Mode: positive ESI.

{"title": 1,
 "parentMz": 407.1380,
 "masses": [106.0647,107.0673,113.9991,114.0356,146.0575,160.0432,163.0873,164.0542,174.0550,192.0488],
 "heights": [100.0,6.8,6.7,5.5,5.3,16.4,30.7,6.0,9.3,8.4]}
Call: [M+H]+ of C18H22N4O5S; a weak lead is CNC(=O)NC(C(=O)NC1C(=O)N2C1SC(C)(C)C2C(=O)O)c1ccccc1 or something close to it. Observed at 1.9 min.
Assigned peaks: 106.0647 C7H8N+; 160.0432 C6H10NO2S+; 163.0873 C9H11N2O+; 174.0550 C10H8NO2+
Candidates for C18H22N4O5S [M+H]+, with the chance of each: 0.30 CC1(C)SC2C(NC(=O)C(NC(=O)CN)c3ccccc3)C(=O)N2C1C(=O)O; 0.11 CNC(=O)NC(C(=O)NC1C(=O)N2C1SC(C)(C)C2C(=O)O)c1ccccc1; 0.59 not listed

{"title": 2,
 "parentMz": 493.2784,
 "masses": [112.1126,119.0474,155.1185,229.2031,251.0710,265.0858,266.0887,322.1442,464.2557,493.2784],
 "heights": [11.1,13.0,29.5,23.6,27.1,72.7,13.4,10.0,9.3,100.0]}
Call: [M+H]+ of C28H36N4O4; a weak lead is O=C1CC2NCCCNCCCCN(CCCN1)C(=O)C1c3c(cccc32)OC1c1ccc(O)cc1 or something close to it. Observed at 1.9 min.
Assigned peaks: 112.1126 C7H14N+; 119.0474 C6H5N3+•; 155.1185 C8H15N2O+; 229.2031 C11H25N4O+; 251.0710 C16H11O3+; 265.0858 C17H13O3+; 322.1442 C20H20NO3+; 464.2557 C27H34N3O4+ (CH3N lost); 493.2784 precursor
Candidates for C28H36N4O4 [M+H]+, with the chance of each: 0.27 O=C1C2c3cc(ccc3OC2c2ccc(O)cc2)C2CC(O)=NCCCN1CCCCNCCCN2; 0.15 O=C1CC2NCCCNCCCCN(CCCN1)C(=O)C=Cc1ccc(O)c(c1)Oc1ccc2cc1; 0.14 O=C1CC2NCCCNCCCCN(CCCN1)C(=O)C1c3c(cccc32)OC1c1ccc(O)cc1; 0.44 not listed

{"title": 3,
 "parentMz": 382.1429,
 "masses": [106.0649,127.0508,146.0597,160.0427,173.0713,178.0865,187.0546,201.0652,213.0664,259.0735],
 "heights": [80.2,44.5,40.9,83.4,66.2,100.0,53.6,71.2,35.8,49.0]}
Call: Ion C17H24N3O5S+, likely [M+H]+ of C17H23N3O5S; structure open. A better scan would help confirm this. Observed at 1.9 min.
Assigned peaks: 106.0649 C7H8N+; 127.0508 C5H7N2O2+; 146.0597 C9H8NO+; 160.0427 C6H10NO2S+; 173.0713 C10H9N2O+; 178.0865 C10H12NO2+; 201.0652 C11H9N2O2+; 213.0664 C12H9N2O2+; 259.0735 C10H15N2O4S+

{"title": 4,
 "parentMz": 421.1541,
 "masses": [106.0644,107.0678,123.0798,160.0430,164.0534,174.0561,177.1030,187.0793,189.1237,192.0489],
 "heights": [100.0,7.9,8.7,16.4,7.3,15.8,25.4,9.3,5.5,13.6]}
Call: [M+H]+ of C19H24N4O5S; a weak lead is CC(N)C(=O)NC(C(=O)NC1C(=O)N2C1SC(C)(C)C2C(=O)O)c1ccccc1 or something close to it. Observed at 2.0 min.
Assigned peaks: 106.0644 C7H8N+; 123.0798 C8H11O+; 160.0430 C6H10NO2S+; 164.0534 C9H10NS+; 177.1030 C10H13N2O+; 187.0793 C9H15O2S+; 189.1237 C8H17N2O3+
Candidates for C19H24N4O5S [M+H]+, with the chance of each: 0.62 CC(N)C(=O)NC(C(=O)NC1C(=O)N2C1SC(C)(C)C2C(=O)O)c1ccccc1; 0.38 not listed

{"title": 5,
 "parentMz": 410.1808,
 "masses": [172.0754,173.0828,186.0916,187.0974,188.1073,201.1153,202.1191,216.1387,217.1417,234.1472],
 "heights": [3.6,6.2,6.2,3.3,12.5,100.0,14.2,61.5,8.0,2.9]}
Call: Tentative composition C20H28NO8+. A better scan would help confirm this. Observed at 2.0 min.
Assigned peaks: 186.0916 C12H12NO+; 188.1073 C12H14NO+; 201.1153 C13H15NO+•; 216.1387 C14H18NO+

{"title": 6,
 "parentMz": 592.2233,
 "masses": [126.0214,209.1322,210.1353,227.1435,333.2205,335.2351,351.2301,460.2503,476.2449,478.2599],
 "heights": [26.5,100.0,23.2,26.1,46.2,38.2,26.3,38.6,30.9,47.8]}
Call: Tentative composition C26H42NO10S2+. Likely class: Steroids and steroid derivatives. A better scan would help confirm this. Observed at 2.0 min.
Assigned peaks: 126.0214 C2H8NO3S+; 209.1322 C16H17+; 227.1435 C16H19O+; 333.2205 C24H29O+; 335.2351 C24H31O+; 351.2301 C24H31O2+; 460.2503 C23H40O7S+•; 476.2449 C23H40O8S+•

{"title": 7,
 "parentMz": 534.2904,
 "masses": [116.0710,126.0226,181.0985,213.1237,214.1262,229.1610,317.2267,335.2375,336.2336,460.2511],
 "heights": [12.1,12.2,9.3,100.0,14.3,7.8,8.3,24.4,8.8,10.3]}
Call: Ion C26H40N5O7+, likely [M+H]+ of C26H39N5O7; structure open. Observed at 2.0 min.
Assigned peaks: 116.0710 C5H10NO2+; 213.1237 C10H17N2O3+; 336.2336 C23H30NO+
Candidates for C26H39N5O7 [M+H]+, with the chance of each: 0.07 CC(C)CC(NC(=O)C1CCCN1C(=O)C1CCC(=O)N1)C(=O)N1CCCC1C(=O)N1CCCC1C(=O)O (in silico); 0.05 CCC(C)C(NC(=O)C1CCCN1C(=O)C1CCC(=O)N1)C(=O)N1CCCC1C(=O)N1CCCC1C(=O)O (in silico); 0.88 not listed

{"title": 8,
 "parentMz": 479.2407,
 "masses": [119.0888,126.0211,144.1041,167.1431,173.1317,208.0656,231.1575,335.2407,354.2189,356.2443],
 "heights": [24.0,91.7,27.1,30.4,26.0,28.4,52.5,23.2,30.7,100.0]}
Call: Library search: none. No formula scored well. Small ions: 173.1317 C13H17+. Observed at 2.0 min.

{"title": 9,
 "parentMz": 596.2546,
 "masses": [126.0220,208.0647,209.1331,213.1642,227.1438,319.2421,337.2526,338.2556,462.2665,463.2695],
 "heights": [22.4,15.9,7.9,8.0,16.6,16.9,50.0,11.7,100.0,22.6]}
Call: [M+H]+ of C26H45NO10S2; a weak lead is 3-Sulfocholyltaurine, CC(CCC(=O)NCCS(=O)(=O)O)C1CCC2C3C(O)CC4CC(OS(=O)(=O)O)CCC4(C)C3CC(O)C12C or something close to it. Observed at 2.1 min.
Assigned peaks: 126.0220 C2H8NO3S+; 208.0647 C7H14NO4S+; 209.1331 C16H17+; 213.1642 C16H21+; 227.1438 C16H19O+; 319.2421 C24H31+; 337.2526 C24H33O+
Candidates for C26H45NO10S2 [M+H]+, with the chance of each: 0.40 3-Sulfocholyltaurine, CC(CCC(=O)NCCS(=O)(=O)O)C1CCC2C3C(O)CC4CC(OS(=O)(=O)O)CCC4(C)C3CC(O)C12C; 0.13 CC(CCC(=O)NCCS(=O)(=O)O)C1CCC2C3C(OS(=O)(=O)O)CC4CC(O)CCC4(C)C3CC(O)C12C; 0.06 CC(CCC(=O)NCCS(=O)(=O)O)C1CCC2C3C(OS(=O)(=O)O)C(O)C4CC(O)CCC4(C)C3CCC12C; 0.41 not listed

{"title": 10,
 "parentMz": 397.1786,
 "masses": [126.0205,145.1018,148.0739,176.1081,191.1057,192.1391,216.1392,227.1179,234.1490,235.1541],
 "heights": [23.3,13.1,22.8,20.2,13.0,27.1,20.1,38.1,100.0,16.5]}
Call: Ion C19H29N2O5S+, likely [M+H]+ of C19H28N2O5S; structure open. A better scan would help confirm this. Observed at 2.1 min.
Assigned peaks: 145.1018 C11H13+; 191.1057 C12H15O2+; 192.1391 C12H18NO+; 216.1392 C14H18NO+; 227.1179 C14H15N2O+; 234.1490 C14H20NO2+

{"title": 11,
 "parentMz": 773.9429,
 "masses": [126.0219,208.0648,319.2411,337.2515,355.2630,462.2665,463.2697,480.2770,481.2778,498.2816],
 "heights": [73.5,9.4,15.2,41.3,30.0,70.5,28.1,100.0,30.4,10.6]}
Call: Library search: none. No formula scored well. Observed at 2.2 min.

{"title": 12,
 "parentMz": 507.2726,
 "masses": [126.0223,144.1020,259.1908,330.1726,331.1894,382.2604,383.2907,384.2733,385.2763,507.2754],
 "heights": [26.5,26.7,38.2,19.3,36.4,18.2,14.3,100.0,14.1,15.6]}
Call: Ion C23H43N2O8S+, likely [M+H]+ of C23H42N2O8S; structure open. A better scan would help confirm this. Observed at 2.2 min.
Assigned peaks: 126.0223 C2H8NO3S+; 144.1020 C7H14NO2+; 259.1908 C14H27O4+; 330.1726 C16H28NO4S+; 331.1894 C20H27O4+; 383.2907 C21H39N2O4+; 384.2733 C21H38NO5+; 507.2754 precursor

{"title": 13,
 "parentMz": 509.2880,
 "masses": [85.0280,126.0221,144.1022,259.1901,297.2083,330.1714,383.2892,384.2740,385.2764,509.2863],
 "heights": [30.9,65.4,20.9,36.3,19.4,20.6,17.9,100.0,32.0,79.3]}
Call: Ion C23H45N2O8S+, likely [M+H]+ of C23H44N2O8S; structure open. Observed at 2.2 min.
Assigned peaks: 85.0280 C4H5O2+; 126.0221 C2H8NO3S+; 144.1022 C7H14NO2+; 259.1901 C14H27O4+; 297.2083 C20H27NO+•; 330.1714 C16H28NO4S+; 383.2892 C21H39N2O4+; 384.2740 C21H38NO5+; 509.2863 precursor
Candidates for C23H44N2O8S [M+H]+, with the chance of each: 0.22 C[N+](C)(C)CC(CC(=O)[O-])OC(=O)CCCCCCCCCCCCC(=O)NCCS(=O)(=O)O (in silico); 0.78 not listed

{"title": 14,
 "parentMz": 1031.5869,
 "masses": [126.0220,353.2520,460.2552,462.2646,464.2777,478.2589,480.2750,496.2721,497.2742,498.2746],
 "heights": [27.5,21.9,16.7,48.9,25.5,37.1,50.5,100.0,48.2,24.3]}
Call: Tentative composition C52H91N2O14S2+. Observed at 2.2 min.
Assigned peaks: 126.0220 C2H8NO3S+

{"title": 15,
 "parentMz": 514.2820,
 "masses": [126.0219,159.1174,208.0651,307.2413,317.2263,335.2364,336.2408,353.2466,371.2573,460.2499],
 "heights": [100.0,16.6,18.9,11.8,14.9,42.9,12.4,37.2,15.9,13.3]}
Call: Tentatively 7-oxo-taurodeoxycholate, CC(CCC(=O)NCCS(=O)(=O)O)C1CCC2C3C(=O)CC4CC(O)CCC4(C)C3CC(O)C12C (C26H43NO7S, [M+H]+). Observed at 2.2 min.
Assigned peaks: 126.0219 C2H8NO3S+; 159.1174 C12H15+; 208.0651 C7H14NO4S+; 307.2413 C23H31+; 317.2263 C24H29+; 335.2364 C24H31O+; 353.2466 C24H33O2+; 371.2573 C24H35O3+; 460.2499 C26H38NO4S+ (3 H2O lost)
Candidates for C26H43NO7S [M+H]+, with the chance of each: 0.64 7-oxo-taurodeoxycholate, CC(CCC(=O)NCCS(=O)(=O)O)C1CCC2C3C(=O)CC4CC(O)CCC4(C)C3CC(O)C12C; 0.36 not listed

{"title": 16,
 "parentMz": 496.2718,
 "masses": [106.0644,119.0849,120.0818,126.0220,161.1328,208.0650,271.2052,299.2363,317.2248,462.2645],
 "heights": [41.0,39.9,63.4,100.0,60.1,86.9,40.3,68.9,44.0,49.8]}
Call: Ion C26H42NO6S+, likely [M+H]+ of C26H41NO6S; structure open. Likely class: Steroids and steroid derivatives. Observed at 2.2 min.
Assigned peaks: 106.0644 C7H8N+; 119.0849 C9H11+; 126.0220 C2H8NO3S+; 161.1328 C12H17+; 208.0650 C7H14NO4S+; 271.2052 C19H27O+; 299.2363 C21H31O+; 317.2248 C24H29+

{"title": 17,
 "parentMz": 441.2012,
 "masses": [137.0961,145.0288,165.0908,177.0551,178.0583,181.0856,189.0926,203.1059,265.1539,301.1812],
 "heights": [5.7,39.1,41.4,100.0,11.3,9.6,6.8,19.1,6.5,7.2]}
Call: Ion C24H29N2O6+, likely [M+H]+ of C24H28N2O6; structure open. Observed at 2.2 min.
Assigned peaks: 137.0961 C9H13O+; 145.0288 C9H5O2+; 165.0908 C10H13O2+; 177.0551 C10H9O3+; 181.0856 C10H13O3+; 203.1059 C13H15O2+; 265.1539 C14H21N2O3+; 301.1812 C19H25O3+
Candidates for C24H28N2O6 [M+H]+, with the chance of each: 0.21 Diferuloyl putrescine, COc1cc(C=CC(=O)NCCCCNC(=O)C=Cc2ccc(O)c(OC)c2)ccc1O; 0.03 COc1cc(C=CC(=O)N(CCCCN)C(=O)C=Cc2ccc(O)c(OC)c2)ccc1O; 0.76 not listed

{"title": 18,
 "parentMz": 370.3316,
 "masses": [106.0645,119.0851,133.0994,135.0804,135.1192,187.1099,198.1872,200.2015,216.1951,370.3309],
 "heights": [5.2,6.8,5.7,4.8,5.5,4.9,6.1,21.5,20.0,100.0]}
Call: Ion formula C22H44NO3+; adduct and structure open. Observed at 2.3 min.

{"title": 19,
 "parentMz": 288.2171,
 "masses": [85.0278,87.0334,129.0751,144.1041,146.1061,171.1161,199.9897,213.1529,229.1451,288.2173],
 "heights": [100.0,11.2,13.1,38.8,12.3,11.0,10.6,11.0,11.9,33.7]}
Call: Tentative composition C15H30NO4+. Likely class: Fatty Acyls. Observed at 2.3 min.
Assigned peaks: 85.0278 C4H5O2+; 171.1161 C13H15+; 288.2173 precursor

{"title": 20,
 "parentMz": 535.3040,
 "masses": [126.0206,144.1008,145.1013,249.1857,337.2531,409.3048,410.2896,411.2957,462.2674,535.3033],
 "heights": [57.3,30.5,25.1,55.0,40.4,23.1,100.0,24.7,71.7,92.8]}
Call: Ion C25H47N2O8S+, likely [M+H]+ of C25H46N2O8S; structure open. Observed at 2.3 min.
Assigned peaks: 145.1013 C11H13+; 249.1857 C16H25O2+; 409.3048 C23H41N2O4+; 410.2896 C23H40NO5+; 535.3033 precursor
Candidates for C25H46N2O8S [M+H]+, with the chance of each: 0.21 C[N+](C)(C)CC(CC(=O)[O-])OC(=O)CCCCCCCC=CCCCCCC(=O)NCCS(=O)(=O)O (in silico); 0.79 not listed

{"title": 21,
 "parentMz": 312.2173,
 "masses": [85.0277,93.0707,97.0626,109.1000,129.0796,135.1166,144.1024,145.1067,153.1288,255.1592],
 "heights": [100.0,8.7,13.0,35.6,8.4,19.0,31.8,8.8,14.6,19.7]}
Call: Ion C17H30NO4+, likely [M+H]+ of C17H29NO4; structure open. Observed at 2.3 min.
Assigned peaks: 85.0277 C4H5O2+; 93.0707 C7H9+; 135.1166 C10H15+; 144.1024 C7H14NO2+; 255.1592 C14H23O4+ (C3H7N lost)

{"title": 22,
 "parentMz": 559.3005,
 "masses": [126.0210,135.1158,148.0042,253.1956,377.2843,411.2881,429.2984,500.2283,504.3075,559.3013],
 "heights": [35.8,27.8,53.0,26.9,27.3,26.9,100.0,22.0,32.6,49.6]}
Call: Ion C25H48N2NaO8S+, likely [M+Na]+ of C25H48N2O8S; structure open. Likely class: Fatty Acyls. This ion alone may not settle the call. Observed at 2.3 min.
Assigned peaks: 148.0042 C2H7NNaO3S+; 500.2283 C22H39NNaO8S+ (C3H9N lost); 559.3013 precursor

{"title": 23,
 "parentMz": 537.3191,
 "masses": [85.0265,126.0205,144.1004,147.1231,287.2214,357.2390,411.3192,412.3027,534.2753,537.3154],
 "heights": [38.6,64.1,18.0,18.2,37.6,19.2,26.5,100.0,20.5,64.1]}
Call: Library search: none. No formula scored well. Small ions: 147.1231 C5H15N4O+. Observed at 2.3 min.

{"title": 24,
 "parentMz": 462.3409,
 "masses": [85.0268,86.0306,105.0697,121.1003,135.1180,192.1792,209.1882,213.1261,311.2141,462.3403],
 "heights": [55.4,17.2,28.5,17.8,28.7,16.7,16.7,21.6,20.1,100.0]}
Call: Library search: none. No formula scored well. Small ions: 121.1003 C9H13+, 105.0697 C8H9+. Observed at 2.4 min.

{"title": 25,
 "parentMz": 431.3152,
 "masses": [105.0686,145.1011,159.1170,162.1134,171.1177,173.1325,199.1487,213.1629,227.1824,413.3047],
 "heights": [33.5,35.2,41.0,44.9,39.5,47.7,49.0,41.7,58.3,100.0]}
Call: [M+H-2H2O]+ of C27H46O6; probably CC(CCCC(CO)C(=O)O)C1CCC2C3C(O)CC4CC(O)CCC4(C)C3CC(O)C12C or a near isomer. Observed at 2.4 min.
Assigned peaks: 145.1011 C11H13+; 159.1170 C12H15+; 171.1177 C13H15+; 173.1325 C13H17+; 199.1487 C15H19+; 213.1629 C16H21+; 413.3047 C27H41O3+ (H2O lost)

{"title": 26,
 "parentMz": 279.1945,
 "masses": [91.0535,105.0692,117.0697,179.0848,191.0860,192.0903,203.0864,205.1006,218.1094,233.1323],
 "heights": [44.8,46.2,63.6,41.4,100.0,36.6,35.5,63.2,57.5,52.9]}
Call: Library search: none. No formula scored well. Small ions: 117.0697 C9H9+, 105.0692 C8H9+, 91.0535 C7H7+. Observed at 2.4 min.

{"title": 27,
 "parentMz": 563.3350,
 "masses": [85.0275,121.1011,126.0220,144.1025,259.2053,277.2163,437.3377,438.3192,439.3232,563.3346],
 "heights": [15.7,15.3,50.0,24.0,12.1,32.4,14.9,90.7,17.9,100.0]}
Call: Tentative composition C27H51N2O8S+. Observed at 2.4 min.
Assigned peaks: 85.0275 C4H5O2+; 121.1011 C9H13+; 126.0220 C2H8NO3S+; 144.1025 C7H14NO2+; 259.2053 C18H27O+; 277.2163 C18H29O2+; 437.3377 C25H45N2O4+; 563.3346 precursor
Candidates for C27H50N2O8S [M+H]+, with the chance of each: 0.18 C[N+](C)(C)CC(CC(=O)[O-])OC(=O)CCCCCCCC=CCCCCCCCC(=O)NCCS(=O)(=O)O (in silico); 0.82 not listed

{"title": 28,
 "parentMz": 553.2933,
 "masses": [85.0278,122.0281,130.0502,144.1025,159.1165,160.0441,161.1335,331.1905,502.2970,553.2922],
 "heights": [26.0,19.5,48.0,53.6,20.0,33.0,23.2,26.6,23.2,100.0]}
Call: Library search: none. No formula scored well. Small ions: 161.1335 C12H17+, 159.1165 C12H15+, 144.1025 C7H14NO2+, 130.0502 C5H8NO3+, 85.0278 C4H5O2+. Observed at 2.5 min.

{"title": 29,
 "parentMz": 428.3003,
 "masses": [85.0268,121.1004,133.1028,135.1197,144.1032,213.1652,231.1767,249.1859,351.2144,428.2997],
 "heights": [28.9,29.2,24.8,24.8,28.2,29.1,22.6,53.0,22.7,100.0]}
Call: Tentative composition C23H42NO6+. A better scan would help confirm this. Observed at 2.5 min.

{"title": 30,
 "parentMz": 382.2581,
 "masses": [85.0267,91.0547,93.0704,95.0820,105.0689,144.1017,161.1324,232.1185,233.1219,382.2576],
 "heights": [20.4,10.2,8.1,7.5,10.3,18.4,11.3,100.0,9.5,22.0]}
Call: Ion C21H36NO5+, likely [M+H]+ of C21H35NO5; structure open. Observed at 2.5 min.
Assigned peaks: 91.0547 C7H7+; 93.0704 C7H9+; 105.0689 C8H9+; 144.1017 C7H14NO2+; 161.1324 C12H17+; 232.1185 C10H18NO5+; 382.2576 precursor

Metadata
Sample origin: Mus musculus
Mass spectrometer: impact
This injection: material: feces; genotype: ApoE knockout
Project: ApoE-Knockout Mice Hypoxia Antibiotics
Repository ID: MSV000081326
